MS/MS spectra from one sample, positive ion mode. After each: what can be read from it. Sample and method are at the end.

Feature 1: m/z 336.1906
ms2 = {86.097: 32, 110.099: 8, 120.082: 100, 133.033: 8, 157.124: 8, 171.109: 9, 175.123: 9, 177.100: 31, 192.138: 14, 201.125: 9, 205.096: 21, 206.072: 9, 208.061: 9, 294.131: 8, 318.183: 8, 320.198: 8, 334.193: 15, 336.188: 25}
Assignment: Tentative composition C17H26N3O4+. This scan alone may not settle the call. RT 3.1 min.

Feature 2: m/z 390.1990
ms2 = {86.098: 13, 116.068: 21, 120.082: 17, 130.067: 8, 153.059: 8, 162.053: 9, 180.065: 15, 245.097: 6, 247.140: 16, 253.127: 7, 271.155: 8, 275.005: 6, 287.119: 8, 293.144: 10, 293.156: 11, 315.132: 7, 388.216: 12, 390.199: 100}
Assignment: Tentative composition C18H29N3NaO5+. Another ion of the same compound would help confirm this. RT 3.1 min.

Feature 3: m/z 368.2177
ms2 = {86.096: (23, "C5H12N+"), 112.074: 9, 116.070: (35, "C5H10NO2+"), 120.081: (23, "C8H10N+"), 140.070: (100, "C7H10NO2+"), 141.075: 8, 171.118: 9, 207.113: (10, "C11H15N2O2+ (C7H15NO3 lost)"), 219.085: 10, 225.157: 39, 238.177: (8, "C9H24N3O4+ (C9H6O lost)"), 253.152: 45, 254.147: 8, 269.195: 12, 313.176: (9, "C15H25N2O5+ (C3H5N lost)"), 357.227: 8, 366.198: 10, 366.228: 10}
Assignment: Tentative composition C18H30N3O5+. RT 3.1 min.
Chance of each structure for C18H29N3O5 [M+H]+: CCC(C)C(NC(=O)C1CCCN1C(C)=O)C(=O)N1CCCC1C(=O)O (in silico) 7%; CC(=O)N1CCCC1C(=O)NC(CC(C)C)C(=O)N1CCCC1C(=O)O (in silico) 6%; C=CC(=O)N1CC2(CCN(C(=O)OC(=O)C(NC)C(C)C)CC2)OC1C 3%; something else 84%

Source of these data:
Source: Mus musculus
Acquired on: maXis
Preparation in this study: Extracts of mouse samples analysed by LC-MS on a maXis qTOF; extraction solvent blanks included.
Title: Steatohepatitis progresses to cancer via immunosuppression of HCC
Tags: HCC, NAFLD, NASH
